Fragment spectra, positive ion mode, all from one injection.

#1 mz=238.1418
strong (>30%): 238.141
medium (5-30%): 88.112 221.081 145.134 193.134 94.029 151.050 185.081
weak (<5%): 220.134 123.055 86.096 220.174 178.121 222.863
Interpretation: Ion formula C11H21NNaO3+; adduct and structure open. Another ion of the same compound would help confirm this. RT 2.8 min.

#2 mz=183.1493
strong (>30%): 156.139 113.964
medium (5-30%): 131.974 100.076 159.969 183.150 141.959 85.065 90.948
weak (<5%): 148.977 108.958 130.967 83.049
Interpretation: C10H19N2O+; most likely C10H18N2O as [M+H]+. No structure assigned. This scan alone may not settle the call. (p = 0.89). RT 2.7 min.
Peaks: 85.065 C5H9O+ (loss of C5H10N2) | 100.076 C5H10NO+ (loss of C5H9N) | 156.139 C9H18NO+ (loss of HCN) | 183.150 C10H19N2O+ precursor

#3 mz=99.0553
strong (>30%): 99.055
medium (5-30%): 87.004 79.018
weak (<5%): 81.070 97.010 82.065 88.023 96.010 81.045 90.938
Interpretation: Ion formula C4H7N2O+; adduct and structure open. This scan alone may not settle the call. RT 2.6 min.

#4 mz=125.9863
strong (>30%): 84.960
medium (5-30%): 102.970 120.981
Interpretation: Likely calcium adduct ion: CaC3H4NO2+. (p = 0.65). RT 2.7 min.

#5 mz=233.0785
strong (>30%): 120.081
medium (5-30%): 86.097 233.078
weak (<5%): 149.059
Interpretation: Small ions: 86.097 C5H12N+. Possible markers: 86.097 (leucine or isoleucine immonium). RT 2.7 min.

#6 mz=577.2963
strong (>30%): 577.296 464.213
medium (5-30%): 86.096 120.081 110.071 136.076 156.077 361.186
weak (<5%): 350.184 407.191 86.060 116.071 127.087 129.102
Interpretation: Ion formula probably C25H42N6NaO8+. Another ion of the same compound would help confirm this. (p = 0.72). RT 2.6 min.
Peaks: 86.060 C4H8NO+ | 86.096 C5H12N+ | 110.071 C5H8N3+ | 116.071 C5H10NO2+ | 120.081 C8H10N+ | 127.087 C6H11N2O+ | 129.102 C6H13N2O+ | 136.076 C8H10NO+ | 156.077 C6H10N3O2+ | 577.296 C25H42N6NaO8+ precursor

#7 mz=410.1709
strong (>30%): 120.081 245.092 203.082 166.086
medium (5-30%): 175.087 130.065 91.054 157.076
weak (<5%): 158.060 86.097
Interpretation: C22H24N3O5+; most likely C22H23N3O5 as [M+H]+. No structure assigned. Class: Carboxylic acids and derivatives. (p = 0.81). RT 2.9 min.
Peaks: 91.054 C7H7+ | 120.081 C8H10N+ | 130.065 C9H8N+ | 157.076 C10H9N2+ | 166.086 C9H12NO2+ | 175.087 C10H11N2O+ | 203.082 C11H11N2O2+ | 245.092 C13H13N2O3+
Ranked candidates for C22H23N3O5 [M+H]+: O=C(CC1NC(=O)C(Cc2ccccc2)NC1=O)NC(Cc1ccccc1)C(=O)O (in silico) 17% | other 83%

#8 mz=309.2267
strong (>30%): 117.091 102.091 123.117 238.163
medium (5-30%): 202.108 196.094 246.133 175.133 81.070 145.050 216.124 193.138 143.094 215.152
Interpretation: Ion formula probably C15H33O6+. This scan alone may not settle the call. (p = 0.81). RT 2.7 min.
Peaks: 81.070 C6H9+ | 117.091 C6H13O2+ | 123.117 C9H15+ | 145.050 C6H9O4+ | 175.133 C9H19O3+
Ranked candidates for C15H32O6 [M+H]+: PPG (5), CC(O)COC(C)COC(C)COC(C)COC(C)CO 14% | other 86%

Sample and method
Species: Homo sapiens
Acquired on: Q Exactive
Preparation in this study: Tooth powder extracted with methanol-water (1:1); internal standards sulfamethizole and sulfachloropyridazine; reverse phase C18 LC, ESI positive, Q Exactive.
Material: tooth powder
Method: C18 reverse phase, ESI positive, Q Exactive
Clinical group: no disease reported
Extract: methanol-water (1:1)
Dataset: phase2 1000 teeth
Repository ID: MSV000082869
